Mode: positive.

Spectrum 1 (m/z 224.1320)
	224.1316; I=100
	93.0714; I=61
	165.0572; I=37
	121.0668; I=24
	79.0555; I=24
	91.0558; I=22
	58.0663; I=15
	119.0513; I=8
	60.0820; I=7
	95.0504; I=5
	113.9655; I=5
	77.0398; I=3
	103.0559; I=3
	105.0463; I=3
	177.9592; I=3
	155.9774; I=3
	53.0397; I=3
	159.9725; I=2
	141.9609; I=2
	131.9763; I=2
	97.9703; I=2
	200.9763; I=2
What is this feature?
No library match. No formula scored well. Losses from the precursor: C3H9N to 165.0572. By mass alone: 58.0663 C3H8N+. RT 5.6 min.

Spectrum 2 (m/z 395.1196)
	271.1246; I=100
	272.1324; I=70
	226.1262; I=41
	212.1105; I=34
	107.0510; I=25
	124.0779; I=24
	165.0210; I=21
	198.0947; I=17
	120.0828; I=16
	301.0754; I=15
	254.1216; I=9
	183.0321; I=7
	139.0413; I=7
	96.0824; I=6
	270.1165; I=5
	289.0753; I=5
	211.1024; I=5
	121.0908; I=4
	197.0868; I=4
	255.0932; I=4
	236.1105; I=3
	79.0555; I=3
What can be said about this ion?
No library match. Candidate ion formulas, none certain: C19H18F3N2O4+ 0.21. RT 5.6 min.

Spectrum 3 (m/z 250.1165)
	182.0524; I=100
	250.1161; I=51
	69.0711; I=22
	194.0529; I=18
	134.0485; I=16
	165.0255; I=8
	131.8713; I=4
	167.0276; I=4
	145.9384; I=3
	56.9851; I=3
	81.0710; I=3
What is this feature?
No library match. No formula scored well. Losses from the precursor: C4H8 to 194.0529, C5H8 to 182.0524. By mass alone: 69.0711 C5H9+. RT 5.6 min.

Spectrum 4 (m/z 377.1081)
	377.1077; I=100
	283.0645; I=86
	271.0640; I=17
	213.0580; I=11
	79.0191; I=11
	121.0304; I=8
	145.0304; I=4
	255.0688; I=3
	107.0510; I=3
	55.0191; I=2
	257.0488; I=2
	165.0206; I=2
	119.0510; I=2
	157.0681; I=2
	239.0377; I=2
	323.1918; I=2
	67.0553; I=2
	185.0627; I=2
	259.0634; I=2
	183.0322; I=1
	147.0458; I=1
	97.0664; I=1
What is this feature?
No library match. Candidate ion formulas, none certain: C20H17N4O2S+ 0.09. By mass alone: 79.0191 C5H3O+. RT 5.6 min.

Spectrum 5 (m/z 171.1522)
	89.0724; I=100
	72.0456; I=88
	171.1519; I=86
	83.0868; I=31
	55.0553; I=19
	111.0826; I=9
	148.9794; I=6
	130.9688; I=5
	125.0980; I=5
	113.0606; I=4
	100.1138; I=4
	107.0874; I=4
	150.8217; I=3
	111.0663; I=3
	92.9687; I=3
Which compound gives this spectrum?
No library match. No formula scored well. By mass alone: 83.0868 C6H11+, 72.0456 C3H6NO+, 55.0553 C4H7+. RT 5.6 min.

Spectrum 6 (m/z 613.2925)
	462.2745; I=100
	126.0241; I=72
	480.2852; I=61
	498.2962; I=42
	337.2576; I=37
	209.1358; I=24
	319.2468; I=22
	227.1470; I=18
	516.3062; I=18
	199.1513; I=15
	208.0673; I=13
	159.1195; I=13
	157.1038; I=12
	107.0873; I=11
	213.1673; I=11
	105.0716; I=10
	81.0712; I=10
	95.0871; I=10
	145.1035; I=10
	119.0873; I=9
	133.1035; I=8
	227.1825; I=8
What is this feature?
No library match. No formula scored well. RT 5.6 min.

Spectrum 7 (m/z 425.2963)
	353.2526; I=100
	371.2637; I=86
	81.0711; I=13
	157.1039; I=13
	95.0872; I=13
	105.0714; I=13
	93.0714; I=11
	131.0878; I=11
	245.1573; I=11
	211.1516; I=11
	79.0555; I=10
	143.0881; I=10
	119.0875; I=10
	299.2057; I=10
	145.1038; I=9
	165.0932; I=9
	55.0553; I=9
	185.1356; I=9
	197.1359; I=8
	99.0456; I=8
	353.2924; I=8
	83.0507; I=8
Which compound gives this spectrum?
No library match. No formula scored well. Losses from the precursor: 3 H2O to 371.2637. By mass alone: 81.0711 C6H9+, 55.0553 C4H7+. RT 5.7 min.

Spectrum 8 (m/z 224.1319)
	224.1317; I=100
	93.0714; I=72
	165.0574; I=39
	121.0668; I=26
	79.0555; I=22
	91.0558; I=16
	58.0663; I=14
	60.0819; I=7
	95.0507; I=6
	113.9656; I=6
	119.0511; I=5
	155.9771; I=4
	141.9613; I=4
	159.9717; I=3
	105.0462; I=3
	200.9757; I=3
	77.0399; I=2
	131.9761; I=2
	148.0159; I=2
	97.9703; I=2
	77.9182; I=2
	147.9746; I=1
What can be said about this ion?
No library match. No formula scored well. Losses from the precursor: C3H9N to 165.0574. By mass alone: 60.0819 C3H10N+, 58.0663 C3H8N+. RT 5.7 min.

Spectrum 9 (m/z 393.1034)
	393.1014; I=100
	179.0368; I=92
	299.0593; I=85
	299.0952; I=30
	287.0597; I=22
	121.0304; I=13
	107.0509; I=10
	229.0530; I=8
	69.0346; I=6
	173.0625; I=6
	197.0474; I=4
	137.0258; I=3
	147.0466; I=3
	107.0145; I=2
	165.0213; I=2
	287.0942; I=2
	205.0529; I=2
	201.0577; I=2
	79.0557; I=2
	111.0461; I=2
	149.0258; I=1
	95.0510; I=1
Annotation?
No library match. Candidate ion formulas, none certain: C19H19ClFN2O4+ 0.27. By mass alone: 69.0346 C4H5O+. RT 5.7 min.

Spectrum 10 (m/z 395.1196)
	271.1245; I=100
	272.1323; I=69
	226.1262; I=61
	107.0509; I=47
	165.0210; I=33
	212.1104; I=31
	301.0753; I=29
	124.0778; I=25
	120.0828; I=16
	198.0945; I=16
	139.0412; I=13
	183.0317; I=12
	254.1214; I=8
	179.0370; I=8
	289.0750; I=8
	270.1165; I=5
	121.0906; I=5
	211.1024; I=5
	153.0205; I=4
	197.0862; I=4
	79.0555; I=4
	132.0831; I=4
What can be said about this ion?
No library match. Candidate ion formulas, none certain: C19H18F3N2O4+ 0.21. RT 5.7 min.

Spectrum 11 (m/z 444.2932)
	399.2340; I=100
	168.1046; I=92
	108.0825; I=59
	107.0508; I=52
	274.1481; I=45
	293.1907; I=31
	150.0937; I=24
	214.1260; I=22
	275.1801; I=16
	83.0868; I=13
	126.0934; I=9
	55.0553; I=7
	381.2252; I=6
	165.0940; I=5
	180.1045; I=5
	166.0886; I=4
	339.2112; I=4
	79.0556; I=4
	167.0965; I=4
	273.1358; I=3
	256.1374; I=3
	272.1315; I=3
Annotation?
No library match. No formula scored well. Losses from the precursor: C2H7N to 399.2340. By mass alone: 55.0553 C4H7+. RT 5.7 min.

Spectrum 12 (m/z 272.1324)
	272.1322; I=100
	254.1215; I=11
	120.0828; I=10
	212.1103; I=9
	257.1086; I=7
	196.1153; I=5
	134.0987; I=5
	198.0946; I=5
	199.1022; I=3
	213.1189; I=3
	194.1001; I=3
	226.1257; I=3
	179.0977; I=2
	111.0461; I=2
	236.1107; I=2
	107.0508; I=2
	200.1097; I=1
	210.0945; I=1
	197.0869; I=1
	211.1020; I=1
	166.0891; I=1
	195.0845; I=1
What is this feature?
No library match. No formula scored well. Losses from the precursor: H2O to 254.1215, 2 H2O to 236.1107, CH2O2 to 226.1257, C2H4O2 to 212.1103. RT 5.7 min.

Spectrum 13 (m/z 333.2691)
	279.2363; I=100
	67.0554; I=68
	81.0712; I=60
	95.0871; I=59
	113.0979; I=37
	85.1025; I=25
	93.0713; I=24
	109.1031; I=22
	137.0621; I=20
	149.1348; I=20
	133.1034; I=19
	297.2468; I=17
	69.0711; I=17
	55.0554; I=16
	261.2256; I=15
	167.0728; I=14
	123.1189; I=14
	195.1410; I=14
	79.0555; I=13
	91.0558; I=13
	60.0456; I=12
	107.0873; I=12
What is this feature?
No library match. No formula scored well. Losses from the precursor: 2 H2O to 297.2468, 3 H2O to 279.2363. By mass alone: 69.0711 C5H9+, 67.0554 C5H7+, 55.0554 C4H7+. RT 5.7 min.

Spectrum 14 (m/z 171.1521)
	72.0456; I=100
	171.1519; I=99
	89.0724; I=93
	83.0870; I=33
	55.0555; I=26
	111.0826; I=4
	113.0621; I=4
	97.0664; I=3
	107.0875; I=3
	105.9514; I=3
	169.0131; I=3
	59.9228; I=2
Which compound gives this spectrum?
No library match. No formula scored well. By mass alone: 72.0456 C3H6NO+, 55.0555 C4H7+. RT 5.7 min.

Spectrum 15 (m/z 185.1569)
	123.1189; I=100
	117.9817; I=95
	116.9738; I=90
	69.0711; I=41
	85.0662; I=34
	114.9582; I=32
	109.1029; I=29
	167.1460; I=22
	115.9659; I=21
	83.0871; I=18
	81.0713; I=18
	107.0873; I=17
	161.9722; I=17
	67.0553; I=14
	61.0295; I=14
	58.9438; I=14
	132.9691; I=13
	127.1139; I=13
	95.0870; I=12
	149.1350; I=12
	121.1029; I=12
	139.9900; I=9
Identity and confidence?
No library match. No formula scored well. Losses from the precursor: H2O to 167.1460, 2 H2O to 149.1350. RT 5.7 min.

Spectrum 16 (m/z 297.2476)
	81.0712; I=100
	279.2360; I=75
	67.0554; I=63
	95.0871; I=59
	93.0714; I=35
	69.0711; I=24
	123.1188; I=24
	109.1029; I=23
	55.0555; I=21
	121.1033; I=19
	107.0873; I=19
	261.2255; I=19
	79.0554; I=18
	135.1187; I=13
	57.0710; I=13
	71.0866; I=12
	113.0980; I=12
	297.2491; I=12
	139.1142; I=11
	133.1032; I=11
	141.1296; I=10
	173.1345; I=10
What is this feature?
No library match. No formula scored well. Losses from the precursor: H2O to 279.2360, 2 H2O to 261.2255. By mass alone: 69.0711 C5H9+, 67.0554 C5H7+, 55.0555 C4H7+. RT 5.8 min.

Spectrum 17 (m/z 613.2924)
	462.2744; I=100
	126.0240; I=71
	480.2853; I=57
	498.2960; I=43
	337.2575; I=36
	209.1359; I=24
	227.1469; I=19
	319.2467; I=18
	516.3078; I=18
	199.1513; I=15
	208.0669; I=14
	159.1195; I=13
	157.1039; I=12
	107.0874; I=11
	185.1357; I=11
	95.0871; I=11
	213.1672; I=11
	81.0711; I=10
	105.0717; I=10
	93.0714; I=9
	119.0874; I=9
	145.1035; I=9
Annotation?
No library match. No formula scored well. By mass alone: 81.0711 C6H9+. RT 5.8 min.

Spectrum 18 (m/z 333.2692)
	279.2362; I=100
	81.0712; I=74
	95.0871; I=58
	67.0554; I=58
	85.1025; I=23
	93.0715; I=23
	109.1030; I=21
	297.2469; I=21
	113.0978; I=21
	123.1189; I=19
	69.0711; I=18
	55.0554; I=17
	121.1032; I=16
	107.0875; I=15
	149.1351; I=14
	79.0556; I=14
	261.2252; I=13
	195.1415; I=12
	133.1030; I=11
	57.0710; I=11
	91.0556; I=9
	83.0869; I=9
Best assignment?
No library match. No formula scored well. Losses from the precursor: 2 H2O to 297.2469, 3 H2O to 279.2362. By mass alone: 69.0711 C5H9+, 67.0554 C5H7+, 55.0554 C4H7+. RT 5.8 min.

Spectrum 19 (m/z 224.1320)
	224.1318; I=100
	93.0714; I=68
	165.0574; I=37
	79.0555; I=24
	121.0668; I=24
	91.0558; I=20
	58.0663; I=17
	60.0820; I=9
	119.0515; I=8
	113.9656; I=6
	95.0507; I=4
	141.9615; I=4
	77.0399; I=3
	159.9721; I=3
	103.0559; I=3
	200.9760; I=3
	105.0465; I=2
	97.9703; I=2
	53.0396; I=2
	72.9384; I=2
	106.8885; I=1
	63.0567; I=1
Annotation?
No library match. No formula scored well. Losses from the precursor: C3H9N to 165.0574. By mass alone: 60.0820 C3H10N+, 58.0663 C3H8N+. RT 5.8 min.

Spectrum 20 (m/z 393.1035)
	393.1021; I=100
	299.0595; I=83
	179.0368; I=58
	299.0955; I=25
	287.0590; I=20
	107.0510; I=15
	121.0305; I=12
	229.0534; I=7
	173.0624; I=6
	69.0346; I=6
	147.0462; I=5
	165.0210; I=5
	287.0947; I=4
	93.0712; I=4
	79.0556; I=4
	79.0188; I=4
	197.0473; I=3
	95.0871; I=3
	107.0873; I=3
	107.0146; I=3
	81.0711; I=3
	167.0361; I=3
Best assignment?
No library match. Candidate ion formulas, none certain: C19H19ClFN2O4+ 0.21. By mass alone: 69.0346 C4H5O+. RT 5.8 min.

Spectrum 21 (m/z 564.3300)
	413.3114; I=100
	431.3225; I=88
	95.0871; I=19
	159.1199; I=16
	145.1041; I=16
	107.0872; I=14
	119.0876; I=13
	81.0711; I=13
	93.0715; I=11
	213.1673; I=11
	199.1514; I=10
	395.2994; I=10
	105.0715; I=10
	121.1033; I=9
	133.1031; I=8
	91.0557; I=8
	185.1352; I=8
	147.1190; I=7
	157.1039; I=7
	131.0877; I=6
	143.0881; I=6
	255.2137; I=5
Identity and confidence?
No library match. No formula scored well. By mass alone: 81.0711 C6H9+. RT 5.8 min.

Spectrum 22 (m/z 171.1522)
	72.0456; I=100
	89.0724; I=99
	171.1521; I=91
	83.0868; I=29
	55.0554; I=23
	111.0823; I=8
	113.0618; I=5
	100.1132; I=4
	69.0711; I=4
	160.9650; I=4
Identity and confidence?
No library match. No formula scored well. By mass alone: 72.0456 C3H6NO+, 55.0554 C4H7+. RT 5.8 min.

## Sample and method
Sample origin: Mus musculus
Acquired on: Q Exactive
Title: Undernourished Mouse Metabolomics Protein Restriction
